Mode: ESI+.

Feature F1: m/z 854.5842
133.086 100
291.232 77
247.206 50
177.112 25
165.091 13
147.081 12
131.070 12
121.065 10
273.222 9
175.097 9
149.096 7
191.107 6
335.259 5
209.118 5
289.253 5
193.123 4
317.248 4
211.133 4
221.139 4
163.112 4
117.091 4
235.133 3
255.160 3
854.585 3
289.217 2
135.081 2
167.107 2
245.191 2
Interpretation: [M+NH4]+ of C43H80O15; a weak lead is CCCCCCCCCc1ccc(OCCOCCOCCOCCOCCOCCOCCOCCOCCOCCOCCOCCOCCOCCO)cc1 or something close to it. Estimated probability 0.52. Retention 6.2 min.
Candidates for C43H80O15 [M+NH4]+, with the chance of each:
- CCCCCCCCCc1ccc(OCCOCCOCCOCCOCCOCCOCCOCCOCCOCCOCCOCCOCCOCCO)cc1, p=0.23
- CCC(C)CCC(CC)c1ccc(OCCOCCOCCOCCOCCOCCOCCOCCOCCOCCOCCOCCOCCOCCO)cc1, p=0.04
- CCCCCCC(C)(C)c1ccc(OCCOCCOCCOCCOCCOCCOCCOCCOCCOCCOCCOCCOCCOCCO)cc1, p=0.03
- other, p=0.70
Annotated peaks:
- 121.065 C8H9O+
- 131.070 C6H11O3+
- 133.086 C6H13O3+
- 147.081 C10H11O+
- 149.096 C10H13O+
- 165.091 C10H13O2+
- 175.097 C8H15O4+
- 177.112 C8H17O4+
- 191.107 C12H15O2+
- 193.123 C12H17O2+
- 209.118 C12H17O3+
- 211.133 C12H19O3+
- 221.139 C10H21O5+
- 247.206 C17H27O+
- 273.222 C19H29O+
- 289.253 C20H33O+
- 291.232 C19H31O2+
- 317.248 C21H33O2+
- 335.259 C21H35O3+
- 854.585 precursor

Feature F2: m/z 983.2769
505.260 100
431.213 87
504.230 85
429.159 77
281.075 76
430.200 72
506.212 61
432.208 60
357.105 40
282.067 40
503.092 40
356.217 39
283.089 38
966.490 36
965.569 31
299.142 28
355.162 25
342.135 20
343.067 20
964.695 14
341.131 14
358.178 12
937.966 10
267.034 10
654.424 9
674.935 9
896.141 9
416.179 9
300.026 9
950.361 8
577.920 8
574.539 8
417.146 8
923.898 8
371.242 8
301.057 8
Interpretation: Likely siloxane background ion. This scan alone may not settle the call. Estimated probability 0.93. Retention 24.8 min.

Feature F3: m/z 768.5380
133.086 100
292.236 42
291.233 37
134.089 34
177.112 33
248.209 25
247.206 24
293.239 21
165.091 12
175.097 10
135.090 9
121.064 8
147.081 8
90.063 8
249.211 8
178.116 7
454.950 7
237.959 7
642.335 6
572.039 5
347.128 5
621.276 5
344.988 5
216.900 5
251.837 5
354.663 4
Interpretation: [M+NH4]+ of C39H72O13; a weak lead is CCCCCCCCCc1ccc(OCCOCCOCCOCCOCCOCCOCCOCCOCCOCCOCCOCCO)cc1 or something close to it. What was isolated is the M+2 isotope of that ion. Estimated probability 0.51. Retention 6.3 min.

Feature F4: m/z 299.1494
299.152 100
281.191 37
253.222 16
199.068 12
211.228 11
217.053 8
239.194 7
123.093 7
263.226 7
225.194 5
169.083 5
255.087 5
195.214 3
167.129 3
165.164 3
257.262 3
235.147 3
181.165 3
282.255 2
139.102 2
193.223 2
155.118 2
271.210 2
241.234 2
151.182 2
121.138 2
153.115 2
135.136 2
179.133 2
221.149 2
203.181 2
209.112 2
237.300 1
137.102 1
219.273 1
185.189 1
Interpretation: Low-mass fragments fit 167.129 C8H15N4+, 165.164 C12H21+, 123.093 C7H11N2+. No confident formula. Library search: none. Retention 2.8 min.

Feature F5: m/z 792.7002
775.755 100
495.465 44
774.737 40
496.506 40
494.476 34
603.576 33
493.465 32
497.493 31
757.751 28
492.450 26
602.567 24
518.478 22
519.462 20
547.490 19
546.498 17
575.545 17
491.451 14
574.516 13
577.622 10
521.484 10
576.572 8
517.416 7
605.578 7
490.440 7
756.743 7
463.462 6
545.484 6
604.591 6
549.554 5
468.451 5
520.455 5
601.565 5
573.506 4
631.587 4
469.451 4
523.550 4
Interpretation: Tentative composition C49H92NO6+. What was isolated is the M+2 isotope of that ion. Retention 26.3 min.

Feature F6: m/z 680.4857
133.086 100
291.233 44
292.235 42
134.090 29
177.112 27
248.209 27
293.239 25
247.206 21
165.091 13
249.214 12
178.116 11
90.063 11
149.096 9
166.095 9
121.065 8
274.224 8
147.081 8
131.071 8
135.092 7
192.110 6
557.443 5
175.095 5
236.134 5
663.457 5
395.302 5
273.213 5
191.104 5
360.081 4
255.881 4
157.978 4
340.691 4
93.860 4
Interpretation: [M+NH4]+ of C35H64O11; a weak lead is CCCCCCCCCc1ccc(OCCOCCOCCOCCOCCOCCOCCOCCOCCOCCO)cc1 or something close to it. What was isolated is the M+2 isotope of that ion. Estimated probability 0.51. Retention 6.5 min.

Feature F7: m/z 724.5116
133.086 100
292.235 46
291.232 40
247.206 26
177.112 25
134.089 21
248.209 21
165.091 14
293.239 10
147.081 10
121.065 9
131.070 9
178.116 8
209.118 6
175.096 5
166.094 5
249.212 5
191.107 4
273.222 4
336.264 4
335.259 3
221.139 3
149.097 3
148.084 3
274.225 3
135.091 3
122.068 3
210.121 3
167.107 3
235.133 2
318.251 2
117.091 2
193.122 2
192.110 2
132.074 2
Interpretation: Tentative composition C37H72NO12+. What was isolated is the M+2 isotope of that ion. Estimated probability 0.72. Retention 6.4 min.

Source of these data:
Sample origin: Homo sapiens
Mass spectrometer: LTQ Velos ETD
Clinical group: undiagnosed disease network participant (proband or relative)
Method: LC-MS/MS lipidomics positive mode
Material: blood plasma
Study: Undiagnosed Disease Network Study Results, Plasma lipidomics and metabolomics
